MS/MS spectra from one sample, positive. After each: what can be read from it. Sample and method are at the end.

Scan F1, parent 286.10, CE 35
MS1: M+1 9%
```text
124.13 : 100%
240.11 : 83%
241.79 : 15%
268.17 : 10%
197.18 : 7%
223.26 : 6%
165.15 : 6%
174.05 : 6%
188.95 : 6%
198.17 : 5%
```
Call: Tentative composition C11H16N3O6+. This ion alone may not settle the call. Elutes at 11.8 min.

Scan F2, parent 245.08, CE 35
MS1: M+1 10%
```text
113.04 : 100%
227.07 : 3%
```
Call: Ion formula C9H13N2O6+; adduct and structure open. A better scan would help confirm this. Elutes at 11.8 min.

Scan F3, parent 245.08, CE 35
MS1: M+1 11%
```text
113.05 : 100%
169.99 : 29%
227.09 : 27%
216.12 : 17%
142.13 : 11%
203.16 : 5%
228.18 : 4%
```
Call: Tentative composition C9H13N2O6+. A better scan would help confirm this. Elutes at 11.8 min.

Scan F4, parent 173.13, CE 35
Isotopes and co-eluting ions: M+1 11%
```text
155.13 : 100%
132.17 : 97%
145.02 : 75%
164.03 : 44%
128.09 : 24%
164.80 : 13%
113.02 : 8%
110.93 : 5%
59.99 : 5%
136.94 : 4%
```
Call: Tentative composition C8H17N2O2+. This ion alone may not settle the call. Elutes at 11.9 min.

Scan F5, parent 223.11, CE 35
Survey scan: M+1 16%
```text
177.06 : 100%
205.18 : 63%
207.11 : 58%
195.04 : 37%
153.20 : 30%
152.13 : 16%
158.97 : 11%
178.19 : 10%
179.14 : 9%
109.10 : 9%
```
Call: Tentative composition C11H15N2O3+. This ion alone may not settle the call. Elutes at 12.1 min.

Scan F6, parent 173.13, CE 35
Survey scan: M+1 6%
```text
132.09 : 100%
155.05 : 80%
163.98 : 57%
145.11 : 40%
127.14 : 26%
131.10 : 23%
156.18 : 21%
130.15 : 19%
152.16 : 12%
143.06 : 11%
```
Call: Tentative composition C8H17N2O2+. This ion alone may not settle the call. Elutes at 12.2 min.

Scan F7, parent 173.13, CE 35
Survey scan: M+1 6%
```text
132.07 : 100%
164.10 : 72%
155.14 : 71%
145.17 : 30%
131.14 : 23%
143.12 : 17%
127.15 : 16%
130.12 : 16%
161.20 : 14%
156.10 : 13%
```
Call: Tentative composition C8H17N2O2+. This ion alone may not settle the call. Elutes at 12.2 min.

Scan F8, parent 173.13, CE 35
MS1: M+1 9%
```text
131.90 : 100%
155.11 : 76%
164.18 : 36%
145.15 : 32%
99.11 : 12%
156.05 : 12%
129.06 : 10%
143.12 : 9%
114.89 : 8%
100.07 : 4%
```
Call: Tentative composition C8H17N2O2+. This ion alone may not settle the call. Elutes at 12.3 min.

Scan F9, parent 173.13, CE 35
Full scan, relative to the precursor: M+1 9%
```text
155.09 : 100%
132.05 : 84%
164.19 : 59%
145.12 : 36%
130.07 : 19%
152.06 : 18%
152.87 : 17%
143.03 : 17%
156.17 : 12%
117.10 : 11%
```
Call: Tentative composition C8H17N2O2+. This ion alone may not settle the call. Elutes at 12.3 min.

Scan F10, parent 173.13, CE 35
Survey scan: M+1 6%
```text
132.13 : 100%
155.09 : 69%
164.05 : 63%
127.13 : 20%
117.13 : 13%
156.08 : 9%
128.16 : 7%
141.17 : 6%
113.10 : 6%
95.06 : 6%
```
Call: Tentative composition C8H17N2O2+. This ion alone may not settle the call. Elutes at 12.3 min.

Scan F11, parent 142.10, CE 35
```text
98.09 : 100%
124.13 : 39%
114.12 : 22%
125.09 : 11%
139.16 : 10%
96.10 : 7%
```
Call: Tentative composition C6H12N3O+. A better scan would help confirm this. Elutes at 12.8 min.

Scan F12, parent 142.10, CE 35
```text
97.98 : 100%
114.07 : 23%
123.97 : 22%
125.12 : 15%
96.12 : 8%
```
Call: Ion formula C6H12N3O+; adduct and structure open. A better scan would help confirm this. Elutes at 12.8 min.

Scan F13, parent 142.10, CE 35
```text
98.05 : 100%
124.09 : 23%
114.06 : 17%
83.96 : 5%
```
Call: Tentative composition C6H12N3O+. A better scan would help confirm this. Elutes at 13.0 min.

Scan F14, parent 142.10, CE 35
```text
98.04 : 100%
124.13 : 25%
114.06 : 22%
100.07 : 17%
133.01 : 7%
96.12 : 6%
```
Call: Tentative composition C6H12N3O+. A better scan would help confirm this. Elutes at 13.1 min.

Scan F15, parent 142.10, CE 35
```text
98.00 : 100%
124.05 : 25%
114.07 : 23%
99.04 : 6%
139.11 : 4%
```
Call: Ion formula C6H12N3O+; adduct and structure open. A better scan would help confirm this. Elutes at 13.2 min.

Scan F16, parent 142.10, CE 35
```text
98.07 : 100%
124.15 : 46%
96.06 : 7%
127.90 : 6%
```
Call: Ion formula C6H12N3O+; adduct and structure open. A better scan would help confirm this. Elutes at 13.3 min.

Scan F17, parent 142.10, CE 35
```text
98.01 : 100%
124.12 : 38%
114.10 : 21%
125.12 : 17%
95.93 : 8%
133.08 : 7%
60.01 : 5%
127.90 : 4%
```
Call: Ion formula C6H12N3O+; adduct and structure open. A better scan would help confirm this. Elutes at 13.3 min.

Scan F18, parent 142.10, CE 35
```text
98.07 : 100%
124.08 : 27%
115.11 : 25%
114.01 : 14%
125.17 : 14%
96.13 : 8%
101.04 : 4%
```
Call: Tentative composition C6H12N3O+. Elutes at 13.5 min.

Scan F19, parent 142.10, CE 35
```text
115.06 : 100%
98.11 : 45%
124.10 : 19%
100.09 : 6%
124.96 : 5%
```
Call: Tentative composition C6H12N3O+. A better scan would help confirm this. Elutes at 13.5 min.

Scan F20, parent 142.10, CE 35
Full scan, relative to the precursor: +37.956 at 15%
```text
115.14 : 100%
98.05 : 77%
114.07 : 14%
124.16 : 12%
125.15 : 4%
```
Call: Tentative composition C6H12N3O+. A better scan would help confirm this. Elutes at 13.6 min.

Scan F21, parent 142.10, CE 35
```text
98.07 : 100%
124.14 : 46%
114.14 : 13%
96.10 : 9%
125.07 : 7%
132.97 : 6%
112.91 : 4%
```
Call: Tentative composition C6H12N3O+. A better scan would help confirm this. Elutes at 13.6 min.

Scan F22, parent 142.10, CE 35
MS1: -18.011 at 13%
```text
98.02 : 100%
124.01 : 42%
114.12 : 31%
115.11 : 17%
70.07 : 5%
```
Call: Tentative composition C6H12N3O+. A better scan would help confirm this. Elutes at 13.7 min.

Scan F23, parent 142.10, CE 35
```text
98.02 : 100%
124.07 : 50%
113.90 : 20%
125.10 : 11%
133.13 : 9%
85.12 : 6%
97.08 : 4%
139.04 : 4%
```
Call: Ion formula C6H12N3O+; adduct and structure open. A better scan would help confirm this. Elutes at 13.8 min.

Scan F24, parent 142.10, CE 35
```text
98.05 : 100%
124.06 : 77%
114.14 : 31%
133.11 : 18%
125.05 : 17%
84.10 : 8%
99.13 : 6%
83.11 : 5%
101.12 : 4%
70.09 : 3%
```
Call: Tentative composition C6H12N3O+. A better scan would help confirm this. Elutes at 13.8 min.

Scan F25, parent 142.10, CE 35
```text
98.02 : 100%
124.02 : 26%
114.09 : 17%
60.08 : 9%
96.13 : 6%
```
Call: Ion formula C6H12N3O+; adduct and structure open. A better scan would help confirm this. Elutes at 13.8 min.

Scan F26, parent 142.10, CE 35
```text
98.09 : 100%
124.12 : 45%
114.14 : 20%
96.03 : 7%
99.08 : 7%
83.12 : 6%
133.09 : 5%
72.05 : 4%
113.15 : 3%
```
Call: Ion formula C6H12N3O+; adduct and structure open. A better scan would help confirm this. Elutes at 13.9 min.

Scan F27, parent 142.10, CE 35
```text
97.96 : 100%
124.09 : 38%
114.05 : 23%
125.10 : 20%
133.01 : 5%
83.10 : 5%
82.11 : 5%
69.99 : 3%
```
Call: Ion formula C6H12N3O+; adduct and structure open. A better scan would help confirm this. Elutes at 13.9 min.

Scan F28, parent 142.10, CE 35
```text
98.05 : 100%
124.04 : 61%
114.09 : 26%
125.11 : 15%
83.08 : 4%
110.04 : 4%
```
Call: Tentative composition C6H12N3O+. A better scan would help confirm this. Elutes at 13.9 min.

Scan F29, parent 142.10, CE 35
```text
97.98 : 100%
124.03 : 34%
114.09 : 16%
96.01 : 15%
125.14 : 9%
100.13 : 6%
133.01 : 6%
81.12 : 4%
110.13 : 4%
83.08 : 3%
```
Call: Tentative composition C6H12N3O+. A better scan would help confirm this. Elutes at 14.0 min.

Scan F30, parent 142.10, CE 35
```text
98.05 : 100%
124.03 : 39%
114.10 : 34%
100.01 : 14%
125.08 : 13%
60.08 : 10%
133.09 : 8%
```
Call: Tentative composition C6H12N3O+. A better scan would help confirm this. Elutes at 14.0 min.

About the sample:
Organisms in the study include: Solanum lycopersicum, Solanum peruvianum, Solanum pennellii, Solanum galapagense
Mass spectrometer: LTQ-FT (Thermo Fisher Scientific)
This injection: tissue: fruit; organism: Solanum galapagense; cultivar: LA1408
Title: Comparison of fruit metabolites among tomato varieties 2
